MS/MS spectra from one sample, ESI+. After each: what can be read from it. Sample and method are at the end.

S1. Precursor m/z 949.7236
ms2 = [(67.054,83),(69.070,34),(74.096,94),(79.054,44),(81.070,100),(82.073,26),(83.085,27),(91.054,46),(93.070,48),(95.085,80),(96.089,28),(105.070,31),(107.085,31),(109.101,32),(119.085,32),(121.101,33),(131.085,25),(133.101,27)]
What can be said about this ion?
Tentative composition C61H98NaO6+. Collision energy 27.5.

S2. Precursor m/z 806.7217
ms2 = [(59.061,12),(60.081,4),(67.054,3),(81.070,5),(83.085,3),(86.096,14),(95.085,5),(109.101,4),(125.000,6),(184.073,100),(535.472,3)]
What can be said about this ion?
Fragments with one fitting formula: 86.096 C5H12N+, 59.061 C2H7N2+. Collision energy 27.5.

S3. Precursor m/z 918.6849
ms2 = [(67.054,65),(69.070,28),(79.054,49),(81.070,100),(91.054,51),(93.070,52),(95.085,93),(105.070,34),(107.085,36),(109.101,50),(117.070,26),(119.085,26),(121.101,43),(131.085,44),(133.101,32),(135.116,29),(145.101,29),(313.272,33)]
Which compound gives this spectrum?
Fragments with one fitting formula: 95.085 C7H11+, 93.070 C7H9+, 91.054 C7H7+, 81.070 C6H9+, 67.054 C5H7+. Commonly read as 91.054 (benzyl or tropylium), though other structures fit. Collision energy 27.5.

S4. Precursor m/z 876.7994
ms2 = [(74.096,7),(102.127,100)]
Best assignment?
Tentative composition C55H106NO6+. A better scan would help confirm this. Estimated probability 0.81. Collision energy 27.5.

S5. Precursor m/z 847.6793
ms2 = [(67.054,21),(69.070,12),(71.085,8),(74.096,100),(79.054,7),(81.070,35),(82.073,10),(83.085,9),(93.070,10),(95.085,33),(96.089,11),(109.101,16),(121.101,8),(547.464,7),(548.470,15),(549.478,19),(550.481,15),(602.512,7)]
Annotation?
Tentative composition C53H92NaO6+. Some main peaks are unassigned, so the spectrum may be mixed. Collision energy 27.5.

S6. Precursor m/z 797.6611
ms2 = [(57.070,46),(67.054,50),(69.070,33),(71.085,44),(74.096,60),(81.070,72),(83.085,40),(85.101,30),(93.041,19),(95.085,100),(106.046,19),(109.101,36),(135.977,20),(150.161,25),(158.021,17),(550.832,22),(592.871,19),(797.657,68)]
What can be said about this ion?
Ion C49H90NaO6+, likely [M+Na]+ of C49H90O6; structure open. Likely class: Glycerolipids. Estimated probability 0.88. Collision energy 27.5.

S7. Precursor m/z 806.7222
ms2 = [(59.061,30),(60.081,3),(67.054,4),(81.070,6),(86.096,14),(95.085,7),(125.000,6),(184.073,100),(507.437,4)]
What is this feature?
Fragments with one fitting formula: 95.085 C7H11+, 86.096 C5H12N+, 81.070 C6H9+, 59.061 C2H7N2+. Collision energy 27.5.

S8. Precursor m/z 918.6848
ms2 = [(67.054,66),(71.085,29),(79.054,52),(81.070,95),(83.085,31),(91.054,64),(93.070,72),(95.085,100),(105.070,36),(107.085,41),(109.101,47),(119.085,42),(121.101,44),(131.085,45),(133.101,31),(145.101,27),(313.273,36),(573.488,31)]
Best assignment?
Fragments with one fitting formula: 95.085 C7H11+, 93.070 C7H9+, 91.054 C7H7+, 81.070 C6H9+, 67.054 C5H7+. Commonly read as 91.054 (benzyl or tropylium), though other structures fit. Collision energy 27.5.

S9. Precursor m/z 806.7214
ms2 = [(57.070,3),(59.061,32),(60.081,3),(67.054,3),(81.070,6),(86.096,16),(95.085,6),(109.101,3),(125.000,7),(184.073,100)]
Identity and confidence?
Fragments with one fitting formula: 95.085 C7H11+, 86.096 C5H12N+, 81.070 C6H9+, 59.061 C2H7N2+. Collision energy 27.5.

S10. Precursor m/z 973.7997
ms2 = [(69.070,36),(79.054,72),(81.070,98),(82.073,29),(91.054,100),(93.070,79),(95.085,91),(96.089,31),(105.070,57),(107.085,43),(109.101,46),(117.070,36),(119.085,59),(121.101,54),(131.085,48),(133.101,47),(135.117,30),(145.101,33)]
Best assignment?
Fragments with one fitting formula: 95.085 C7H11+, 93.070 C7H9+, 91.054 C7H7+, 81.070 C6H9+, 79.054 C6H7+. Commonly read as 91.054 (benzyl or tropylium), though other structures fit. Collision energy 27.5.

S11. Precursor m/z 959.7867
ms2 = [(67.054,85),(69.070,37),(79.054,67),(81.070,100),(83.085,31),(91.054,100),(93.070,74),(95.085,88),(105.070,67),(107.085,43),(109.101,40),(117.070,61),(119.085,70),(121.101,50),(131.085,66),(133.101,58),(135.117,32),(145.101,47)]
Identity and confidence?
Fragments with one fitting formula: 95.085 C7H11+, 93.070 C7H9+, 91.054 C7H7+, 81.070 C6H9+, 67.054 C5H7+. Commonly read as 91.054 (benzyl or tropylium), though other structures fit. Collision energy 27.5.

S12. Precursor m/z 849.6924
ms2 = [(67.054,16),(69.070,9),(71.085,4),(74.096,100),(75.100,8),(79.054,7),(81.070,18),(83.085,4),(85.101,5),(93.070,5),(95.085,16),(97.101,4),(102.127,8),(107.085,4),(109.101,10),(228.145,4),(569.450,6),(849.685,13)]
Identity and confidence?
Composition C53H94NaO6+; not identified further. This ion alone may not settle the call. Some main peaks are unassigned, so the spectrum may be mixed. Collision energy 27.5.

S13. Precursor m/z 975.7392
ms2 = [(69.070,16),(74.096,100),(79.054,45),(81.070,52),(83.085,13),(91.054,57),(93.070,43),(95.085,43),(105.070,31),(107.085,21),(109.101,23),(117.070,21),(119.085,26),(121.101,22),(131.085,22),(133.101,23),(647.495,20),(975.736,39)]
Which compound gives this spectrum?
Composition C63H100NaO6+; not identified further. Likely class: Glycerolipids. This ion alone may not settle the call. Estimated probability 0.98. Collision energy 27.5.

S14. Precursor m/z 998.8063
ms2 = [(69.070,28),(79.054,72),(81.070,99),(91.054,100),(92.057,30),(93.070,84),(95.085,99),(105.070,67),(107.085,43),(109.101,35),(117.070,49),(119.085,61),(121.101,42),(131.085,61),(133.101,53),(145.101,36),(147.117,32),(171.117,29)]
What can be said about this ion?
Tentative composition C65H106NO6+. Collision energy 27.5.

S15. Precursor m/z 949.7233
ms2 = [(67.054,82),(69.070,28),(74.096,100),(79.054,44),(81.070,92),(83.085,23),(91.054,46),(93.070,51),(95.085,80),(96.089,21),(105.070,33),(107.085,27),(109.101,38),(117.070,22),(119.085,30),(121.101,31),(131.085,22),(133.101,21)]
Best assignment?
Main product ions: 81.070 C6H9+, 67.054 C5H7+. Tentative composition C61H98NaO6+. Estimated probability 0.56. Collision energy 27.5.

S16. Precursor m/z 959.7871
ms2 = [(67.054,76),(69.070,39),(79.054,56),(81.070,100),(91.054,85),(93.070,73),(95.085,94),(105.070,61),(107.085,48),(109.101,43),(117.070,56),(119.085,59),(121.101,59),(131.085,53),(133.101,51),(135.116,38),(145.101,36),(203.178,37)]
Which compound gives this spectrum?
Fragments with one fitting formula: 95.085 C7H11+, 93.070 C7H9+, 91.054 C7H7+, 81.070 C6H9+, 67.054 C5H7+. Commonly read as 91.054 (benzyl or tropylium), though other structures fit. Collision energy 27.5.

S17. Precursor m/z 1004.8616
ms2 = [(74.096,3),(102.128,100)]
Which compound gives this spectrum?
Tentative composition C65H114NO6+. Estimated probability 0.77. Collision energy 27.5.

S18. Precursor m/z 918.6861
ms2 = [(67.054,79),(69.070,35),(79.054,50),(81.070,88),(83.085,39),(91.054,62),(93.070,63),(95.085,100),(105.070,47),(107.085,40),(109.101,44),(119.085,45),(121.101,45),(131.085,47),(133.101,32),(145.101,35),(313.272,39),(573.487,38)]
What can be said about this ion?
Fragments with one fitting formula: 95.085 C7H11+, 93.070 C7H9+, 91.054 C7H7+, 81.070 C6H9+, 67.054 C5H7+. Commonly read as 91.054 (benzyl or tropylium), though other structures fit. Collision energy 27.5.

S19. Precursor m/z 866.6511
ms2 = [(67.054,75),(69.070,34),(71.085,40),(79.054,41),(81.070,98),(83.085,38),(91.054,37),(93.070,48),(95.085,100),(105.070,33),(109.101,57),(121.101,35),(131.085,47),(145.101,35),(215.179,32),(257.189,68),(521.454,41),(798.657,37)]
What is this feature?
Fragments with one fitting formula: 109.101 C8H13+, 95.085 C7H11+, 93.070 C7H9+, 81.070 C6H9+, 67.054 C5H7+. Collision energy 27.5.

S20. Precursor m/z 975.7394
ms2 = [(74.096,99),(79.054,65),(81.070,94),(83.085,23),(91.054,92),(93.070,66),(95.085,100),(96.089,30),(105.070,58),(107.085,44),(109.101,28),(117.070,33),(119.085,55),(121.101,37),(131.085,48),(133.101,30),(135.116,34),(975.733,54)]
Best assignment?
Fragments with one fitting formula: 95.085 C7H11+, 93.070 C7H9+, 91.054 C7H7+, 81.070 C6H9+, 74.096 C4H12N+. Commonly read as 91.054 (benzyl or tropylium), though other structures fit. Collision energy 27.5.

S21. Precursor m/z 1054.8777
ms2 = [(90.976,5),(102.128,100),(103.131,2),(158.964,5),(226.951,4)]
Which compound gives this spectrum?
Tentative composition C69H116NO6+. Estimated probability 0.61. Collision energy 27.5.

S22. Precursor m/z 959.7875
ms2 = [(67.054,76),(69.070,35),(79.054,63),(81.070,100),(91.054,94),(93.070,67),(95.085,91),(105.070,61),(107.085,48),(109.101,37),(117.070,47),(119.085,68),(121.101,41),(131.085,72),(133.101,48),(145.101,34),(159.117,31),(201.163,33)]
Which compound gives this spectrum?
Fragments with one fitting formula: 131.085 C10H11+, 95.085 C7H11+, 91.054 C7H7+, 81.070 C6H9+, 67.054 C5H7+. Commonly read as 91.054 (benzyl or tropylium), though other structures fit. Collision energy 27.5.

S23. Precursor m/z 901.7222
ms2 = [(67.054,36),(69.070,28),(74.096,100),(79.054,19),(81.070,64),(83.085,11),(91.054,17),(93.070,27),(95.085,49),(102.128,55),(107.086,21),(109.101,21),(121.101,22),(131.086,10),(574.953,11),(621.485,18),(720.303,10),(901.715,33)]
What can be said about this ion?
Tentative composition C57H98NaO6+. Estimated probability 0.76. Collision energy 27.5.

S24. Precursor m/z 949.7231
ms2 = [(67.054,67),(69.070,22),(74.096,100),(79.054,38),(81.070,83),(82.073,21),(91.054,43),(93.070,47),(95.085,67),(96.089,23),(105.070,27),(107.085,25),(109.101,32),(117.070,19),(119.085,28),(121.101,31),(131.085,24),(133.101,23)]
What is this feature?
Tentative composition C61H98NaO6+. Estimated probability 0.56. Collision energy 27.5.

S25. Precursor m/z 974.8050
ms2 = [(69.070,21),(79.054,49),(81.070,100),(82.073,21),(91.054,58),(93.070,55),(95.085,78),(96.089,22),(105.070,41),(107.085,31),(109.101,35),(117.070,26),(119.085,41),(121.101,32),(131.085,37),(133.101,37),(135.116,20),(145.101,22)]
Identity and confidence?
Fragments with one fitting formula: 95.085 C7H11+, 93.070 C7H9+, 91.054 C7H7+, 81.070 C6H9+, 79.054 C6H7+. Commonly read as 91.054 (benzyl or tropylium), though other structures fit. Collision energy 27.5.
